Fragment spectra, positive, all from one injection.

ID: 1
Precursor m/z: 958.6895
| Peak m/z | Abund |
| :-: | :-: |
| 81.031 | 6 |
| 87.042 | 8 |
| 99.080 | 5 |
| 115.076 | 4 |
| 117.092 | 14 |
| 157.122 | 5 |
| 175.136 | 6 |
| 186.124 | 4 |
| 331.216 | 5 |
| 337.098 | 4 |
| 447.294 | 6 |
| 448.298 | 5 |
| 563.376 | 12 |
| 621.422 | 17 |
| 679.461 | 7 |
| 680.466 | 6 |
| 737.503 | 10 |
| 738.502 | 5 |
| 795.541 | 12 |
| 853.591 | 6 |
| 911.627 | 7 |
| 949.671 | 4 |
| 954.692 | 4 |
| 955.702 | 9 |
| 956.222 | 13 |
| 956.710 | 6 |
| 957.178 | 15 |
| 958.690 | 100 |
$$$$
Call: Small ions: 157.122 C9H17O2+, 117.092 C6H13O2+. No confident formula. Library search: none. Elutes at 9.8 min.

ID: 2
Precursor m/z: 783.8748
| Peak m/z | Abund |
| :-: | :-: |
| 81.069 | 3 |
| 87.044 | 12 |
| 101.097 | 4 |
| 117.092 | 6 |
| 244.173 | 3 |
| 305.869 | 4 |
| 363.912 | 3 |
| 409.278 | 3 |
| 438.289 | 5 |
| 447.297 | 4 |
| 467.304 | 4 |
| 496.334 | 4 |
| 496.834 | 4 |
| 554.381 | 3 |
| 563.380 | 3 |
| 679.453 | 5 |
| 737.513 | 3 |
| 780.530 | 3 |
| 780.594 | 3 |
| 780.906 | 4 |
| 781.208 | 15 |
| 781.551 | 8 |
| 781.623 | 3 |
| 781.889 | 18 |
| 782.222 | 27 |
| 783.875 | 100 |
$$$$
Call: Small ions: 117.092 C6H13O2+, 101.097 C6H13O+, 87.044 C4H7O2+, 81.069 C6H9+. No confident formula. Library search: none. Elutes at 9.7 min.

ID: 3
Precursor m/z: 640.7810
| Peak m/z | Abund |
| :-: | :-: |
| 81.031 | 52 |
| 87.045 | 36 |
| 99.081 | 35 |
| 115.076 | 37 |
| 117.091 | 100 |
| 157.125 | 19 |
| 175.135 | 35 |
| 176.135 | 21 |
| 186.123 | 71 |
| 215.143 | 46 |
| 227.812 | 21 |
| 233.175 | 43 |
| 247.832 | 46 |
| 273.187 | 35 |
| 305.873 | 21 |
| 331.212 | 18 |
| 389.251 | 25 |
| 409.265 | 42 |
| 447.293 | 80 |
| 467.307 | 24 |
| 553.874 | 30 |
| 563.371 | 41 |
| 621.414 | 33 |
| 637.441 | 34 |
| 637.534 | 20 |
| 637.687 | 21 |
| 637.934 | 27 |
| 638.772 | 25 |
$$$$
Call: Small ions: 115.076 C6H11O2+, 99.081 C6H11O+, 87.045 C4H7O2+. No confident formula. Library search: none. Elutes at 9.8 min.

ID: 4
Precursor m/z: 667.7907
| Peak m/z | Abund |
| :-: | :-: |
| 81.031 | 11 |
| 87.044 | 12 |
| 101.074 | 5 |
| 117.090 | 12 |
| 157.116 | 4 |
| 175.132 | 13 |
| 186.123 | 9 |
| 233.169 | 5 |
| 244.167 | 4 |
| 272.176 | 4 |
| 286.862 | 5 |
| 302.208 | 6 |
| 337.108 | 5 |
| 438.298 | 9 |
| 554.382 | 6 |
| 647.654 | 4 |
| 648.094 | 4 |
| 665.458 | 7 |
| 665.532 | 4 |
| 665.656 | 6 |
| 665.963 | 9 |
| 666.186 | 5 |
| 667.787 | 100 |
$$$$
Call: Likely inorganic or metal-containing ion. A better scan would help confirm this. Estimated probability 0.75. Elutes at 9.9 min.

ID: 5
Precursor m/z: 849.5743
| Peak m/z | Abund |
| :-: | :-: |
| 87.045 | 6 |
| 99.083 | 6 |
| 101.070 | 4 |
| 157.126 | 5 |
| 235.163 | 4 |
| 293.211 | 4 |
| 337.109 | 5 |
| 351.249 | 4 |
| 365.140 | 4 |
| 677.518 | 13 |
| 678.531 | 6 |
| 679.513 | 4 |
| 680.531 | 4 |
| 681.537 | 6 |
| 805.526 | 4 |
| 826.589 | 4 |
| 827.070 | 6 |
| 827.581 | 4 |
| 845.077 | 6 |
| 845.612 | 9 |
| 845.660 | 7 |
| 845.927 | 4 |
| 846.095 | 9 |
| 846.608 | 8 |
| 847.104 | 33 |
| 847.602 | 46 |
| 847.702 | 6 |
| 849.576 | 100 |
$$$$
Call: Small ions: 101.070 C4H9N2O+, 87.045 C4H7O2+. No confident formula. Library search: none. Elutes at 9.8 min.

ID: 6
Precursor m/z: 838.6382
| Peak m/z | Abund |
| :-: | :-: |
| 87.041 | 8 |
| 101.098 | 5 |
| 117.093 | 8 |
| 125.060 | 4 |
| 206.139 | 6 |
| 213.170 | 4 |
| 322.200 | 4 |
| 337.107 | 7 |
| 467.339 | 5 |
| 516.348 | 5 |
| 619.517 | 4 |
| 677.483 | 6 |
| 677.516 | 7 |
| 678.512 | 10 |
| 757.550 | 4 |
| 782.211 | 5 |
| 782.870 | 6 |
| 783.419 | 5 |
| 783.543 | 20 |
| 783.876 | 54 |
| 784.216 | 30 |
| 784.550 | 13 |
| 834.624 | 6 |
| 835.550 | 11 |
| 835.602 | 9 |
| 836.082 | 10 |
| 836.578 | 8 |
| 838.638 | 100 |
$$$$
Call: Ion formula probably C46H89NNaO10+. This ion alone may not settle the call. Some main peaks are unassigned, so the spectrum may be mixed. Elutes at 9.9 min.

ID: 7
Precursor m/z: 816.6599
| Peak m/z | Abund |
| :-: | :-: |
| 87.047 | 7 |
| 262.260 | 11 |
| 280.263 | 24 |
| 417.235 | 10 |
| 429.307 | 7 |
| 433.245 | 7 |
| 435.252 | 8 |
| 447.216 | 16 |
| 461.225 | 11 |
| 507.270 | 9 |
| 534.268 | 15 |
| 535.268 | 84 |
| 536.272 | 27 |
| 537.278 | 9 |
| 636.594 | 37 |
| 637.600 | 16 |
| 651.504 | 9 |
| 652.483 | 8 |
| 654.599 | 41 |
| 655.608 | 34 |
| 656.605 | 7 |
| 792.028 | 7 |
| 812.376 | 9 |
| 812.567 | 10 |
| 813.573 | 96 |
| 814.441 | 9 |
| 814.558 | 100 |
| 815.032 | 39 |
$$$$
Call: The ion is C46H90NO10+. Some main peaks are unassigned, so the spectrum may be mixed. Elutes at 9.9 min.

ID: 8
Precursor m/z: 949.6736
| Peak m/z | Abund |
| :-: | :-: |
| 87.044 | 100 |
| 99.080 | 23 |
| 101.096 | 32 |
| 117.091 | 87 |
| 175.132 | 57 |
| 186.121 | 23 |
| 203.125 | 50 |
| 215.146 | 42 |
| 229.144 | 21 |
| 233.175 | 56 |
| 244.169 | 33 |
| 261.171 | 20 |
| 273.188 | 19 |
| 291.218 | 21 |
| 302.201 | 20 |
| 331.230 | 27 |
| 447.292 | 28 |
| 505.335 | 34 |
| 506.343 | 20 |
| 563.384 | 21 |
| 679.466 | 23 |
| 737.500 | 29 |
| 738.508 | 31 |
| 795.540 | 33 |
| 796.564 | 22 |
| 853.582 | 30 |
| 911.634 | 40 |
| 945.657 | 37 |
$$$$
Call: Small ions: 117.091 C6H13O2+, 87.044 C4H7O2+. No confident formula. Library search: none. Elutes at 9.8 min.

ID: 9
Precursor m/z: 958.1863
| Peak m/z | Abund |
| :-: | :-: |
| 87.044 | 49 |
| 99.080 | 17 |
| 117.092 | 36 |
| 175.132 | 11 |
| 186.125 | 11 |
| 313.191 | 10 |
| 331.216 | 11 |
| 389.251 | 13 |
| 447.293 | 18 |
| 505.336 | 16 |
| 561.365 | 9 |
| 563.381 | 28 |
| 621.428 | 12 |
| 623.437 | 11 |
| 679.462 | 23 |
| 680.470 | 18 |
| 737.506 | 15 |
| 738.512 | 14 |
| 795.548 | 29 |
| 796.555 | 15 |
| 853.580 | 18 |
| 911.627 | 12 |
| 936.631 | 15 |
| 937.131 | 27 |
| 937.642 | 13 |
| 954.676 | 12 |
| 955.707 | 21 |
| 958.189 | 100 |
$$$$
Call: Small ions: 99.080 C6H11O+, 87.044 C4H7O2+. No confident formula. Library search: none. Elutes at 9.8 min.

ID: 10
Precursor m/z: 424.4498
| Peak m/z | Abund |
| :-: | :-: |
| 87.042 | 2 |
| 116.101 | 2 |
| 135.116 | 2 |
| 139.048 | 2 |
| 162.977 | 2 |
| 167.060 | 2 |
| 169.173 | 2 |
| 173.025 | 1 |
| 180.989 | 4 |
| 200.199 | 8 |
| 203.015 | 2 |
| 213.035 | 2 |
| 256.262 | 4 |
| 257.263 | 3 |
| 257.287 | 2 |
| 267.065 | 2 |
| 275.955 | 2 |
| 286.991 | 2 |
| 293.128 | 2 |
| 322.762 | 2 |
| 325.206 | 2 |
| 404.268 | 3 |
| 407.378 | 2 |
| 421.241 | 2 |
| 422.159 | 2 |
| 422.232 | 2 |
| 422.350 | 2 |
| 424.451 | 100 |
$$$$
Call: Ion formula probably C28H58NO+. A better scan would help confirm this. Elutes at 9.9 min.

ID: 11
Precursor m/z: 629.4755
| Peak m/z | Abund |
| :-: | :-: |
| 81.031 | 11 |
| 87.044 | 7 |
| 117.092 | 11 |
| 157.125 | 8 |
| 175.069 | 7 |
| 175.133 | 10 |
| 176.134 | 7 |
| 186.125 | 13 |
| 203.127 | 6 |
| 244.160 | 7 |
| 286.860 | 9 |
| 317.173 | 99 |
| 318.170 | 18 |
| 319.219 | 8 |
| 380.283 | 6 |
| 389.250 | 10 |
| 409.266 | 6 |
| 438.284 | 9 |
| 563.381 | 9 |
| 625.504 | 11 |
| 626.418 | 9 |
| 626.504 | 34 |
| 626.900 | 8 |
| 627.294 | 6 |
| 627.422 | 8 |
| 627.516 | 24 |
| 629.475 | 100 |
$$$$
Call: Small ions: 117.092 C6H13O2+, 87.044 C4H7O2+. No confident formula. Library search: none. Elutes at 9.7 min.

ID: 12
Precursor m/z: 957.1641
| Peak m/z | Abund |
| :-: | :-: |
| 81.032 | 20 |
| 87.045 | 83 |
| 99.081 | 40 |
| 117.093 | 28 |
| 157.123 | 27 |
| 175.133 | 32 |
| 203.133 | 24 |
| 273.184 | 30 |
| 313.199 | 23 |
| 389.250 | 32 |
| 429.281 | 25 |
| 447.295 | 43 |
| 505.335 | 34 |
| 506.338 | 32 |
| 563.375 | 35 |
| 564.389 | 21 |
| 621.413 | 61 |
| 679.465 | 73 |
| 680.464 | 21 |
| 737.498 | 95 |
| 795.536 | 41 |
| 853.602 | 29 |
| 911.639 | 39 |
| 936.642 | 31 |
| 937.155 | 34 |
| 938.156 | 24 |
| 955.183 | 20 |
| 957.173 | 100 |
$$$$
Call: Precursor loses HF to 937.155. Small ions: 87.045 C4H7O2+. No confident formula. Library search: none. Elutes at 9.8 min.

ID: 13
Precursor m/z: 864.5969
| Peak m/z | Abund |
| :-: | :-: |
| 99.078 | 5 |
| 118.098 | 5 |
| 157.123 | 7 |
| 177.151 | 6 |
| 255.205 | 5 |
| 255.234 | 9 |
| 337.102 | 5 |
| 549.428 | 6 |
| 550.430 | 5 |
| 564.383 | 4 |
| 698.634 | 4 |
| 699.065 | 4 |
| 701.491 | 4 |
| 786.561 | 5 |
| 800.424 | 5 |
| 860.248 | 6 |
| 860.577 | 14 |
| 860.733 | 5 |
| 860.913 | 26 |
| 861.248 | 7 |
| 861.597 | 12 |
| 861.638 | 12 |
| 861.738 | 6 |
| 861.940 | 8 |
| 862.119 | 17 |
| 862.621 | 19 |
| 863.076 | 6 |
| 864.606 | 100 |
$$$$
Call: Small ions: 157.123 C9H17O2+, 118.098 C4H12N3O+. No confident formula. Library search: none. Elutes at 9.9 min.

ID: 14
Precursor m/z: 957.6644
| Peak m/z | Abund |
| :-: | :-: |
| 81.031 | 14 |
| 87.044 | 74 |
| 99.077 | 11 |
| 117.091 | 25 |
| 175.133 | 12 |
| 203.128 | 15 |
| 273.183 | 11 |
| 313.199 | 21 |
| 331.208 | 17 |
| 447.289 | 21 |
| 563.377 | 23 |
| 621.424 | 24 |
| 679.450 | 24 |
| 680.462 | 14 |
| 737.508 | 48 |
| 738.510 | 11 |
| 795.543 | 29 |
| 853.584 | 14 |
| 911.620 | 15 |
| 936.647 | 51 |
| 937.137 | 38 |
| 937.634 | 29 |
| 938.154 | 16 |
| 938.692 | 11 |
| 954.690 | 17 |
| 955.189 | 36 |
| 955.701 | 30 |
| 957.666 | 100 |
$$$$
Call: Precursor loses C2H6O to 911.620. Small ions: 117.091 C6H13O2+, 87.044 C4H7O2+. No confident formula. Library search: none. Elutes at 9.9 min.

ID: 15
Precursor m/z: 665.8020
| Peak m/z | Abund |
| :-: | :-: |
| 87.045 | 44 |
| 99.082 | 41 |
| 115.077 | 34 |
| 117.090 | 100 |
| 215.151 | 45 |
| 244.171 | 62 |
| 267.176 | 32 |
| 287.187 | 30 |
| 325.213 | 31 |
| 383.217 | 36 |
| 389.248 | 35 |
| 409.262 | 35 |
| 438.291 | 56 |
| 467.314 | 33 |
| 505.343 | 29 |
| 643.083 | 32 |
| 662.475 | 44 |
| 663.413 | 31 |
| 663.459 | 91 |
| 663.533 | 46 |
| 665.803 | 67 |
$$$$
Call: Likely inorganic or metal-containing ion. A better scan would help confirm this. Estimated probability 0.78. Elutes at 9.9 min.

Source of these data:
Source: Homo sapiens
Mass spectrometer: maXis
Material: feces
Dataset: Danone fermentation study
Keywords: fecal, fermentation, fermented foods
Repository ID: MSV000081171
